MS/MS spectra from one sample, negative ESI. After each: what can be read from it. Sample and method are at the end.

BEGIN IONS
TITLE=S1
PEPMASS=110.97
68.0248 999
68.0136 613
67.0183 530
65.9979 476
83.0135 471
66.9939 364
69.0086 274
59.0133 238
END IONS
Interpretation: Unassigned. Observed at 0.2 min. Energy setting: 30.

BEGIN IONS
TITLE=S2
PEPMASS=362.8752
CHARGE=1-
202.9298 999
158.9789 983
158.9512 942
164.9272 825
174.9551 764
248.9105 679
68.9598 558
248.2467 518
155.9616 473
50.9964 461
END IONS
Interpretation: Reads as inorganic or metal-containing ion. Observed at 0.2 min. Energy setting: 30.

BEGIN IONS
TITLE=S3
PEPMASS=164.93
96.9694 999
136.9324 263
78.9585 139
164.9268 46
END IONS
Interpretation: Reads as inorganic or metal-containing ion. Observed at 0.2 min. Energy setting: 30.

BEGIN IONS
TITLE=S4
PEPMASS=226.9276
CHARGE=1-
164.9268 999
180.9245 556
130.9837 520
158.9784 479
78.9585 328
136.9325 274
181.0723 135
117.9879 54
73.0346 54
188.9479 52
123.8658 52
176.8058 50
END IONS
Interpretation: Reads as inorganic or metal-containing ion. Observed at 0.2 min. Energy setting: 30.

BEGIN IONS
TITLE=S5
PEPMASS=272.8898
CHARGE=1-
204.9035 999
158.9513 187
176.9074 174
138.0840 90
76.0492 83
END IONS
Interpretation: Reads as inorganic or metal-containing ion. Observed at 0.3 min. Energy setting: 30.

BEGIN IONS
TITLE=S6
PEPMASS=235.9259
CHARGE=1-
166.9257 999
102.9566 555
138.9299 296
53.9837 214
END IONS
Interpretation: Reads as inorganic or metal-containing ion. Observed at 0.2 min. Energy setting: 30.

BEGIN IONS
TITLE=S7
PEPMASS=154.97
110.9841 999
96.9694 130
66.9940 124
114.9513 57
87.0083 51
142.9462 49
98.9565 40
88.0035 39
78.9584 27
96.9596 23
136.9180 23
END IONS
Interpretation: Reads as inorganic or metal-containing ion. Observed at 0.2 min. Energy setting: 30.

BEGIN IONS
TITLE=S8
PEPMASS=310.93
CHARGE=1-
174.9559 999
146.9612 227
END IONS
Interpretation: Reads as inorganic or metal-containing ion. Observed at 0.3 min. Energy setting: 30.

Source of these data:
Source: Zea mays
Instrument: Thermo Q Exactive Orbitrap
Preparation in this study: Reversed phase LC on ACE Excel 2 C18-PFP column (100 x 2.1 mm, 2 um), Thermo Q Exactive Orbitrap, positive and negative mode.
Method: negative mode
Material: Maize kernel
Time: 16 days after pollination
Treatment: control temperature (normal day / normal night)
Run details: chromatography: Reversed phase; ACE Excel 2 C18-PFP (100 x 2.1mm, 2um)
Dataset: 2014 Biotron Experiment Metabolites
